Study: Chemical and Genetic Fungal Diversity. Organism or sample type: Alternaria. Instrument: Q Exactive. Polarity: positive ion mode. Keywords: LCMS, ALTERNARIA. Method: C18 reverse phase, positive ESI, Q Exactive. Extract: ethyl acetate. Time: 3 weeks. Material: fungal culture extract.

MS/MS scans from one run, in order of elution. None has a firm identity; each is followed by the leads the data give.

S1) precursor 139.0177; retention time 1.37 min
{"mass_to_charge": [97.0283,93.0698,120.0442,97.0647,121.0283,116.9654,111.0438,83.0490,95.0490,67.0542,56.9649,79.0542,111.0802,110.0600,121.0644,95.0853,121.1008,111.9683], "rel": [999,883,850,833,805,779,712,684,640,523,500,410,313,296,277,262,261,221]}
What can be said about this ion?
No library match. Formula: undetermined.

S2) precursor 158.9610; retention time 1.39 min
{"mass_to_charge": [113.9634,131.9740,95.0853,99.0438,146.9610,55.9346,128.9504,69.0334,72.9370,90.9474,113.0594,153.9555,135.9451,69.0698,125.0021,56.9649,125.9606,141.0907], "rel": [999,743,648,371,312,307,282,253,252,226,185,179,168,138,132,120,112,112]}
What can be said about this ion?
Likely iron adduct ion: FeC3H5NO3+. Estimated probability 0.96.

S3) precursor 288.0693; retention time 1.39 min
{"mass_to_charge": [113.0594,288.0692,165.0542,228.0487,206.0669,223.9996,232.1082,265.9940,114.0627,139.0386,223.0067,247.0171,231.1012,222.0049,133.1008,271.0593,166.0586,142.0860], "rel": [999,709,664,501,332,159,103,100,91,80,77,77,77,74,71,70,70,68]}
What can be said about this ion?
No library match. Formula: undetermined. Neutral losses: C2H4O2 to 228.0487. Low-mass fragments fit 142.0860 C7H12NO2+, 139.0386 C7H7O3+, 113.0594 C6H9O2+.

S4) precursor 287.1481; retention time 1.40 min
{"mass_to_charge": [113.0594,165.0543,228.0487,206.0669,232.1085,223.0059,223.9998,231.1009,139.0387,69.0334,118.0649,133.1011,205.0856,142.1225,149.0593,81.0697,142.0863,233.1165], "rel": [999,643,241,150,121,97,97,92,91,72,68,68,63,57,55,53,49,48], "ann": ["C6H9O2+ (loss of C8H14O4)","","","","C14H16O3+•","","","","C7H7O3+ (loss of C7H16O3)","C4H5O+","","C10H13+ (loss of C4H10O6)","C12H13O3+ (loss of C2H10O3)","","C9H9O2+ (loss of C5H14O4)","C6H9+","","C14H17O3+ (loss of 3 H2O)"]}
What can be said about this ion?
Tentatively C=C(C)C(=O)OCCOCCOCCOC(=O)C(=C)C (C14H22O6, [M+H]+). Estimated probability 0.63.
Ranked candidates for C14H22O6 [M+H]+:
- 0.63 C=C(C)C(=O)OCCOCCOCCOC(=O)C(=C)C
- 0.37 something else

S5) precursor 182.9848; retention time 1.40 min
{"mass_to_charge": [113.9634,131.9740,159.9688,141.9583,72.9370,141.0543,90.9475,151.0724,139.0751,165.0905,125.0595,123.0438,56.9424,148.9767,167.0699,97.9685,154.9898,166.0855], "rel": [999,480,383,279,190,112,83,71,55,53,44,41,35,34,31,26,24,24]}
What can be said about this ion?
Likely inorganic or metal-containing ion. Estimated probability 0.80.

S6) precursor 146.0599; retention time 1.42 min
{"mass_to_charge": [146.0597,118.0649,122.0190,91.0540,119.0490,100.1118,117.0696,103.0538,100.0754,119.0851,105.0698,72.0807,130.0282,129.0694,85.0280,123.9640,97.0080,124.0146], "rel": [999,483,312,168,112,106,78,65,57,56,51,46,34,32,32,28,27,18], "ann": ["precursor","C8H8N+ (loss of CO)","","C7H7+ (loss of C2HNO)","C8H7O+ (loss of HCN)","","","C8H7+ (loss of HNCO)","","","","","","","","","",""]}
Annotation?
Tentative composition C9H8NO+. Estimated probability 0.88.

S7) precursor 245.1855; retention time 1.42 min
{"mass_to_charge": [86.0962,151.0723,165.0879,195.0984,91.0540,245.1853,203.0814,175.0863,227.1245,69.0698,132.1016,183.0985,205.0057,130.0648,213.1089,87.0995,85.0282,199.1800], "rel": [999,282,263,152,67,65,53,49,49,38,37,36,28,27,27,26,21,20], "ann": ["C5H12N+ (loss of C7H13NO3)","","","","C7H7+ (loss of C5H18N2O3)","precursor","","","","","","","","","","","",""]}
Annotation?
[M+H]+ of C12H24N2O3; a weak lead is H-Leu-Ile-OH, CCC(C)C(NC(=O)C(N)CC(C)C)C(=O)O or something close to it. Class: Carboxylic acids and derivatives. Estimated probability 0.56.
Ranked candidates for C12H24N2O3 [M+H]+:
- 0.09 Isoleucylisoleucine, CCC(C)C(N)C(=O)NC(C(=O)O)C(C)CC
- 0.08 H-Leu-Ile-OH, CCC(C)C(NC(=O)C(N)CC(C)C)C(=O)O
- 0.07 Leucylleucine, CC(C)CC(N)C(=O)NC(CC(C)C)C(=O)O
- 0.05 H-Ile-Leu-OH, CCC(C)C(N)C(=O)NC(CC(C)C)C(=O)O
- 0.71 something else

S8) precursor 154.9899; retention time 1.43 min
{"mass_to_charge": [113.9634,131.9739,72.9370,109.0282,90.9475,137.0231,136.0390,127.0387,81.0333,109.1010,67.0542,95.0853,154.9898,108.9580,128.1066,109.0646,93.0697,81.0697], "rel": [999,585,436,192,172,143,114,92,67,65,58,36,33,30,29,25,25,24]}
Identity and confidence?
Likely iron adduct ion: FeC4H7N2O+. Estimated probability 0.93.

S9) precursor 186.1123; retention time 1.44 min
{"mass_to_charge": [57.0700,102.0911,102.0547,81.0697,121.1009,85.0282,151.0148,167.1062,121.0043,67.0542,123.1165,142.0095,93.0696,149.0958,85.0646,122.1042,79.0541,169.0856], "rel": [999,971,874,574,532,517,386,296,234,161,156,130,129,116,108,106,100,100], "ann": ["C4H9+ (loss of C5H7NO3)","C5H12NO+ (loss of C4H4O2)","C4H8NO2+ (loss of C5H8O)","C6H9+ (loss of C3H7NO3)","","C4H5O2+ (loss of C5H11NO)","","","","C5H7+ (loss of C4H9NO3)","","","C7H9+ (loss of C2H7NO3)","","C5H9O+ (loss of C4H7NO2)","","C6H7+ (loss of C3H9NO3)","C9H13O3+ (loss of NH3)"]}
Annotation?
Tentative composition C9H16NO3+. A better scan would help confirm this. Estimated probability 0.89.

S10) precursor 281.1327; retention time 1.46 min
{"mass_to_charge": [281.1325,97.1010,69.0698,83.0853,95.0853,245.2258,81.0697,263.2365,249.1067,109.1010,111.1166,147.1164,55.0544,57.0700,133.1009,67.0542,123.1165,161.1321], "rel": [999,150,149,131,112,103,101,92,80,75,72,61,57,55,52,49,45,43], "ann": ["precursor","","C5H9+","","","","","","C8H14N6NaO2+ (loss of CH4O)","","","","C4H7+","C4H9+","","C5H7+","",""]}
Annotation?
Ion C9H18N6NaO3+, likely [M+Na]+ of C9H18N6O3; structure open. This ion alone may not settle the call. Estimated probability 0.72.

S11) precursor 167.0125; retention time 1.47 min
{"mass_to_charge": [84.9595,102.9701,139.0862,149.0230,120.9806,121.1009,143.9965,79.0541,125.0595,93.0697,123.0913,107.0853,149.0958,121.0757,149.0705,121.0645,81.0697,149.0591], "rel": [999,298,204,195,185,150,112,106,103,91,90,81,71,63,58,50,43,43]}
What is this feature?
Likely calcium adduct ion: CaC5H7N2O2+. A better scan would help confirm this. Estimated probability 0.87.

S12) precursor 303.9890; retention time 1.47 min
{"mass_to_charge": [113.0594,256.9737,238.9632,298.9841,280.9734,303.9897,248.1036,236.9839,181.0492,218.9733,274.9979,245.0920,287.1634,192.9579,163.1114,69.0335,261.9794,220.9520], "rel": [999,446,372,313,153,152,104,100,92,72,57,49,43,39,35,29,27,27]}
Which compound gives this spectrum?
Tentative composition C13H9Cl2NNaO2+. This ion alone may not settle the call.

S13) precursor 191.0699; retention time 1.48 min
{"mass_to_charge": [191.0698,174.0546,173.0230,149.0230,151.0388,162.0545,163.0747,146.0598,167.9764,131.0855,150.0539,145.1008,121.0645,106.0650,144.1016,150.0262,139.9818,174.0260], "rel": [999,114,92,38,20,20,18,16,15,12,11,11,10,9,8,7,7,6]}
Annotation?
Tentative composition C11H11O3+. Possibly formed in the source.

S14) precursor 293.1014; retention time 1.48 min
{"mass_to_charge": [257.0803,275.0909,209.0184,229.0855,288.0525,270.0421,207.0232,229.0086,188.0699,201.0908,258.0839,293.1010,239.0690,221.0117,213.0903,231.1008,269.0233,205.0982], "rel": [999,344,304,248,157,124,109,105,92,77,74,74,69,57,53,43,42,42], "ann": ["C15H13O4+ (loss of 2 H2O)","C15H15O5+ (loss of H2O)","","C14H13O3+ (loss of CH2O2 + H2O)","","","","","","C13H13O2+ (loss of C2H4O4)","","precursor","C15H11O3+ (loss of 3 H2O)","","C14H13O2+ (loss of CH4O4)","C14H15O3+ (loss of CH2O3)","",""]}
Which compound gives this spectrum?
Tentatively Altenuene, COc1cc(O)c2c(c1)C1=CC(O)C(O)CC1(C)OC2=O (C15H16O6, [M+H]+). Estimated probability 0.61.
Ranked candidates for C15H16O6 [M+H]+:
- 0.61 Altenuene, COc1cc(O)c2c(c1)C1=CC(O)C(O)CC1(C)OC2=O
- 0.39 something else

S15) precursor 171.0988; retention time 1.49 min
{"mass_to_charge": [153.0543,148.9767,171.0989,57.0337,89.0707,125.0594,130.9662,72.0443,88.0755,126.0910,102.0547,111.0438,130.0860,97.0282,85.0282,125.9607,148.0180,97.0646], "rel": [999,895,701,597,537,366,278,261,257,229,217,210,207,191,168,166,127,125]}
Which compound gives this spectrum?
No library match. Formula: undetermined. Low-mass fragments fit 130.0860 C6H12NO2+, 126.0910 C7H12NO+, 125.0594 C7H9O2+, 111.0438 C6H7O2+, 102.0547 C4H8NO2+, 97.0646 C6H9O+, 97.0282 C5H5O2+.
